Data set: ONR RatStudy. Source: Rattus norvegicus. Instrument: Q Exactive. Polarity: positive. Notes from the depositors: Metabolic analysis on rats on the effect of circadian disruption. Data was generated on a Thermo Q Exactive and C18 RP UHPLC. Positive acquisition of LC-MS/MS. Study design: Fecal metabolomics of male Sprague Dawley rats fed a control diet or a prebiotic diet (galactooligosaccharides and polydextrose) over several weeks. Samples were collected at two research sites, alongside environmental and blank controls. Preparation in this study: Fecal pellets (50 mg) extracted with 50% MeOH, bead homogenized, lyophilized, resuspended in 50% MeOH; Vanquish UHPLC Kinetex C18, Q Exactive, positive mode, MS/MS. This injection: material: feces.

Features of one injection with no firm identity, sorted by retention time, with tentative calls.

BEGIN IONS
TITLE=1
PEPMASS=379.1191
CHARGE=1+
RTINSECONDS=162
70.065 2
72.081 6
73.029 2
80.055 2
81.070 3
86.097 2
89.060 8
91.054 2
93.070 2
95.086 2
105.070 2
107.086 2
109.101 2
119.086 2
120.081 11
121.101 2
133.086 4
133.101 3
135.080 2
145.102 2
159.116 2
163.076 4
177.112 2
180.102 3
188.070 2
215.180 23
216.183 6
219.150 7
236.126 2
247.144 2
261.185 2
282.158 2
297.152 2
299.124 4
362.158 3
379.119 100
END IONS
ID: Fragments with one fitting formula: 159.116 C12H15+, 145.102 C11H13+, 120.081 C8H10N+, 119.086 C9H11+, 109.101 C8H13+, 107.086 C8H11+, 105.070 C8H9+, 95.086 C7H11+, 93.070 C7H9+, 91.054 C7H7+, 89.060 C4H9O2+, 86.097 C5H12N+, 81.070 C6H9+, 73.029 C3H5O2+, 72.081 C4H10N+, 70.065 C4H8N+. No confident formula. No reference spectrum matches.

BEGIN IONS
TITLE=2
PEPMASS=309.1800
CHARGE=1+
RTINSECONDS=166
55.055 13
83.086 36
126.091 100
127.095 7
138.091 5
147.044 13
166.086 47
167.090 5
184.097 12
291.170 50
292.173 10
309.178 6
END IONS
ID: Best ion formula, uncertain: C19H26NaO2+. This ion alone may not settle the call. Some main peaks are unassigned, so the spectrum may be mixed.

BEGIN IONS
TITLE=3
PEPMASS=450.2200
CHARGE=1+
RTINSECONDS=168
70.065 13 C4H8N+
72.081 43 C4H10N+
81.070 10 C6H9+
83.086 11 C6H11+
84.081 7 C5H10N+
86.097 19 C5H12N+
95.086 9 C7H11+
107.085 8 C8H11+
109.101 12 C8H13+
119.086 7 C9H11+
120.081 13 C8H10N+
126.091 15 C7H12NO+
135.117 9 C10H15+
136.076 11 C8H10NO+
147.044 17 C9H7O2+
164.071 86 C9H10NO2+
165.074 9
167.034 23 C8H7O4+
180.102 18 C10H14NO2+
182.081 100 C9H12NO3+
183.085 8
190.050 8 C10H8NO3+
195.150 13 C11H19N2O+
216.103 7 C13H14NO2+
236.056 10 C11H10NO5+
254.066 14 C11H12NO6+
262.107 10 C14H16NO4+
287.091 79 C16H15O5+
288.094 22
290.102 11 C15H16NO5+
307.129 26 C15H19N2O5+
308.111 47 C15H18NO6+
325.139 58 C15H21N2O6+
326.143 12
395.298 8
413.306 8
END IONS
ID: Best ion formula, uncertain: C22H32N3O7+. A better scan would help confirm this. Confidence 0.68.

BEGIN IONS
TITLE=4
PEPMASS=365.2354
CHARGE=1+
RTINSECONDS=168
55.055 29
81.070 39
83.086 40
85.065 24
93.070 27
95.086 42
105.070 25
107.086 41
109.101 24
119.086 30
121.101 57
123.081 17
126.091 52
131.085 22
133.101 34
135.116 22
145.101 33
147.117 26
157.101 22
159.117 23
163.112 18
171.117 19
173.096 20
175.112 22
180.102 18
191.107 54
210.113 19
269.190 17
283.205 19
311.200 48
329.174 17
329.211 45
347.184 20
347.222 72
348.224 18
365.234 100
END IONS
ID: Fragments with one fitting formula: 171.117 C13H15+, 159.117 C12H15+, 157.101 C12H13+, 147.117 C11H15+, 145.101 C11H13+, 135.116 C10H15+, 131.085 C10H11+, 119.086 C9H11+, 109.101 C8H13+, 107.086 C8H11+, 105.070 C8H9+, 95.086 C7H11+, 93.070 C7H9+, 83.086 C6H11+, 81.070 C6H9+, 55.055 C4H7+. Ranked ion formulas (unconfirmed): C20H34N2O2P+ (score 0.12, explains 94%). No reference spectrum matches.

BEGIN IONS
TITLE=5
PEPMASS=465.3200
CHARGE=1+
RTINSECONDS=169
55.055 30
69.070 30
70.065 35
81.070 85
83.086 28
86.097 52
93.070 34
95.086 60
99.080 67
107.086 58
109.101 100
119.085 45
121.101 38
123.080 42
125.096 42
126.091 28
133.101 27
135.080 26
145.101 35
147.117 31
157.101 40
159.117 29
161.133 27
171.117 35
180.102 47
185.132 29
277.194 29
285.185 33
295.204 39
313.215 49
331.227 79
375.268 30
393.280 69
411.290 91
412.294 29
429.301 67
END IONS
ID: Losses from the precursor: 2 H2O to 429.301, 3 H2O to 411.290. Fragments with one fitting formula: 171.117 C13H15+, 161.133 C12H17+, 159.117 C12H15+, 157.101 C12H13+, 147.117 C11H15+, 145.101 C11H13+, 119.085 C9H11+, 109.101 C8H13+, 107.086 C8H11+, 95.086 C7H11+, 93.070 C7H9+, 86.097 C5H12N+, 83.086 C6H11+, 81.070 C6H9+, 70.065 C4H8N+, 69.070 C5H9+, 55.055 C4H7+. No confident formula. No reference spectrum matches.

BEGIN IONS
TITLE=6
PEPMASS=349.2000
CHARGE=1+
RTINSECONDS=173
81.070 36 C6H9+
85.065 16 C5H9O+
93.070 21 C7H9+
95.086 51 C7H11+
105.070 24 C8H9+
107.086 43 C8H11+
109.101 25 C8H13+
119.085 22 C9H11+
121.101 34
131.086 17 C10H11+
133.101 27
135.117 26 C10H15+
143.086 14 C11H11+
145.101 26 C11H13+
147.117 42 C11H15+
157.101 19 C12H13+
159.117 24 C12H15+
161.133 14 C12H17+
169.101 11 C13H13+
171.117 19 C13H15+
173.132 23 C13H17+
183.117 11 C14H15+
185.132 15 C14H17+
225.164 11 C17H21+
241.195 11 C18H25+
253.195 16 C19H25+ loss of CH4O5
267.210 74
268.214 17
277.191 12
295.204 31
313.215 100
314.219 27
319.226 13
331.226 57
332.230 14
349.200 11 C20H29O5+ (precursor)
END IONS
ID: The ion is C20H29O5+. Confidence 1.00.

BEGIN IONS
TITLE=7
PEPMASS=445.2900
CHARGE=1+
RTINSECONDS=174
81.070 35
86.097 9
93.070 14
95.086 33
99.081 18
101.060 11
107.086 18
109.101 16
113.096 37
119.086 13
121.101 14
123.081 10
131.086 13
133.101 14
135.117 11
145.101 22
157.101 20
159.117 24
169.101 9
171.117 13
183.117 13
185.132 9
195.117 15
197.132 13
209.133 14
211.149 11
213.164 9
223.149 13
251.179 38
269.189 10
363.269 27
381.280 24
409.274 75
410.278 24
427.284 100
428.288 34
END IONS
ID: Fragments with one fitting formula: 171.117 C13H15+, 169.101 C13H13+, 159.117 C12H15+, 157.101 C12H13+, 145.101 C11H13+, 135.117 C10H15+, 131.086 C10H11+, 119.086 C9H11+, 109.101 C8H13+, 107.086 C8H11+, 95.086 C7H11+, 93.070 C7H9+, 86.097 C5H12N+, 81.070 C6H9+. No confident formula. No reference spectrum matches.

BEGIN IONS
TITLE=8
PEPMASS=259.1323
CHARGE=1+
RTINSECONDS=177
186.104 100 C13H14O+•
187.107 15
199.112 19 C14H15O+ loss of C2H4O2
213.127 4 C15H17O+ loss of CH2O2
224.201 23
242.211 28
244.109 10
259.132 47 C16H19O3+ (precursor)
END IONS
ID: C16H19O3+; most likely C16H18O3 as [M+H]+. No structure assigned. Confidence 0.76.

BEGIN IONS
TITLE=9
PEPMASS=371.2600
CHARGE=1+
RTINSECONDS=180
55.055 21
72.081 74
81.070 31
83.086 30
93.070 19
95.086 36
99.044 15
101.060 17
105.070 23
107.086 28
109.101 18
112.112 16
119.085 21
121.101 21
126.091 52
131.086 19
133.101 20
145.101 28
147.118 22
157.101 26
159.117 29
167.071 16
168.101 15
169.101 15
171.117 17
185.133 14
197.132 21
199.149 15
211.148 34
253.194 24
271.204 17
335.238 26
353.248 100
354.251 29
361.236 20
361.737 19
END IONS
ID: Losses from the precursor: H2O to 353.248, 2 H2O to 335.238. Fragments with one fitting formula: 171.117 C13H15+, 159.117 C12H15+, 157.101 C12H13+, 147.118 C11H15+, 145.101 C11H13+, 131.086 C10H11+, 119.085 C9H11+, 112.112 C7H14N+, 109.101 C8H13+, 107.086 C8H11+, 105.070 C8H9+, 95.086 C7H11+, 93.070 C7H9+, 83.086 C6H11+, 81.070 C6H9+, 72.081 C4H10N+, 55.055 C4H7+. No confident formula. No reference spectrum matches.

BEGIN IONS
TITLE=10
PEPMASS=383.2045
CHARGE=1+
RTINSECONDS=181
81.070 5 C6H9+
93.070 4 C7H9+
95.085 6 C7H11+
105.070 4 C8H9+
107.086 6 C8H11+
109.101 4 C8H13+
119.085 4 C9H11+
121.101 5
126.091 5
133.101 5
135.117 4 C10H15+
145.101 6 C11H13+
147.117 6 C11H15+
157.101 5 C12H13+
159.117 4 C12H15+
167.107 6 C10H15O2+
180.102 4
196.097 7
209.133 4 C16H17+
225.163 4 C17H21+
283.168 11 C19H23O2+
285.184 7 C19H25O2+ loss of CH6O5
301.179 7 C19H25O3+ loss of CH6O4
313.214 6
319.189 4 C19H27O4+ loss of CH2O2 + H2O
329.174 4 C20H25O4+ loss of 3 H2O
331.190 4
331.227 10
347.185 11 C20H27O5+ loss of 2 H2O
348.187 4
349.238 9
365.141 6
365.194 16 C20H29O6+ loss of H2O
366.198 4
367.247 11
383.204 100 C20H31O7+ (precursor)
END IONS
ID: Best ion formula, uncertain: C20H31O7+. This ion alone may not settle the call. Confidence 0.51.

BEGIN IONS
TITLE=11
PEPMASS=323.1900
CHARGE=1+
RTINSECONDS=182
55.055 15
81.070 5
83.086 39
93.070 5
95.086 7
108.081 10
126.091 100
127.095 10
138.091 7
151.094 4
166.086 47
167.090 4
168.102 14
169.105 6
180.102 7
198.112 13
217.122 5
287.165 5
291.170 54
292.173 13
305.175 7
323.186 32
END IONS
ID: Fragments with one fitting formula: 108.081 C7H10N+, 95.086 C7H11+, 93.070 C7H9+, 83.086 C6H11+, 55.055 C4H7+. No confident formula. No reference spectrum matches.

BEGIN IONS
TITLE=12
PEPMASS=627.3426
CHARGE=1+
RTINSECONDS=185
126.091 5 C7H12NO+
180.102 100 C10H14NO2+
181.105 35
305.185 5 C17H25N2O3+
306.094 4 C10H16N3O8+
333.062 4
344.172 5 C16H26NO7+
345.143 4 C18H21N2O5+
359.160 11 C19H23N2O5+
484.245 4
END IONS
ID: C33H47N4O8+; most likely C33H46N4O8 as [M+H]+. No structure assigned. A better scan would help confirm this. Confidence 0.76.

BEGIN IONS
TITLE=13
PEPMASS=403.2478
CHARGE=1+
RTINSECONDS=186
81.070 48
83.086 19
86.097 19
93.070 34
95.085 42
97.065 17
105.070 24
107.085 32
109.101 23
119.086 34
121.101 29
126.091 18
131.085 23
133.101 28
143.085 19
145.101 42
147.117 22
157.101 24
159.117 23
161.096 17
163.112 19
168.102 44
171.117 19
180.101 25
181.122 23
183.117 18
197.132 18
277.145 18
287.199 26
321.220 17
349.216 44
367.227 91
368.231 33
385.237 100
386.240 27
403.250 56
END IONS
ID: Losses from the precursor: H2O to 385.237, 2 H2O to 367.227, 3 H2O to 349.216. Fragments with one fitting formula: 171.117 C13H15+, 159.117 C12H15+, 157.101 C12H13+, 147.117 C11H15+, 145.101 C11H13+, 131.085 C10H11+, 119.086 C9H11+, 109.101 C8H13+, 107.085 C8H11+, 105.070 C8H9+, 95.085 C7H11+, 93.070 C7H9+, 86.097 C5H12N+, 83.086 C6H11+, 81.070 C6H9+. No confident formula. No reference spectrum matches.

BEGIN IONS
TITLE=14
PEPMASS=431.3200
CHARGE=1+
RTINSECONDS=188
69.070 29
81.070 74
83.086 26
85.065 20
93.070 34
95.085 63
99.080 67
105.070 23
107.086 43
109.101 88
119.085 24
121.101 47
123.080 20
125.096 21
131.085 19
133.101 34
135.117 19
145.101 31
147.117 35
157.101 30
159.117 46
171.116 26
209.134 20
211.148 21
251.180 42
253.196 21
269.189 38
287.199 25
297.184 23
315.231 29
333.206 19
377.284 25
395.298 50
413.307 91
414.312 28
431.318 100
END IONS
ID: Losses from the precursor: 2 H2O to 395.298. Fragments with one fitting formula: 159.117 C12H15+, 157.101 C12H13+, 147.117 C11H15+, 145.101 C11H13+, 135.117 C10H15+, 131.085 C10H11+, 119.085 C9H11+, 109.101 C8H13+, 107.086 C8H11+, 105.070 C8H9+, 95.085 C7H11+, 93.070 C7H9+, 83.086 C6H11+, 81.070 C6H9+, 69.070 C5H9+. No confident formula. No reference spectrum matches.

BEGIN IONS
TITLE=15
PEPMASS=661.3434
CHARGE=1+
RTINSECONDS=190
70.066 29 C4H8N+
72.081 29 C4H10N+
83.086 31 C6H11+
86.096 23 C5H12N+
88.076 26 C4H10NO+
126.092 62 C7H12NO+
138.091 24 C8H12NO+
140.068 22 C5H8N4O+•
164.071 24 C9H10NO2+
166.086 86 C9H12NO2+
180.102 71 C10H14NO2+
181.050 24
182.081 23 C9H12NO3+
194.081 22 C10H12NO3+
209.129 27 C11H17N2O2+
211.145 39 C11H19N2O2+
230.102 21 C10H16NO5+
266.102 56 C13H16NO5+
273.159 21 C16H21N2O2+
289.153 36
290.102 25 C15H16NO5+
291.169 23 C16H23N2O3+
294.097 76 C14H16NO6+
297.167 19 C11H25N2O7+
303.170 51 C17H23N2O3+
305.186 37 C17H25N2O3+
308.111 32
339.155 18 C16H23N2O6+
344.169 18
393.166 28 C19H25N2O7+
411.175 25
431.180 39
433.197 100 C22H29N2O7+
434.199 27
500.239 27 C26H34N3O7+
518.252 36
END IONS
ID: Best ion formula, uncertain: C33H49N4O10+. Confidence 0.52.

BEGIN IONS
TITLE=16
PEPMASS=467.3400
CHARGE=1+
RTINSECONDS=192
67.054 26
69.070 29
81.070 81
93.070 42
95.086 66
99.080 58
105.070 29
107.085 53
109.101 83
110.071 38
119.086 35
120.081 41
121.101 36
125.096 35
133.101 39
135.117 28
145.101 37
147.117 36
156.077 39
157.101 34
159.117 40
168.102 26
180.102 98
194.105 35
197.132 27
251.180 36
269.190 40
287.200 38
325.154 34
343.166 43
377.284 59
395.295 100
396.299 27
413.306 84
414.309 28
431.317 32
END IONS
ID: Losses from the precursor: 2 H2O to 431.317. Fragments with one fitting formula: 159.117 C12H15+, 157.101 C12H13+, 147.117 C11H15+, 145.101 C11H13+, 135.117 C10H15+, 120.081 C8H10N+, 119.086 C9H11+, 109.101 C8H13+, 107.085 C8H11+, 105.070 C8H9+, 95.086 C7H11+, 93.070 C7H9+, 81.070 C6H9+, 69.070 C5H9+, 67.054 C5H7+. No confident formula. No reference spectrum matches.
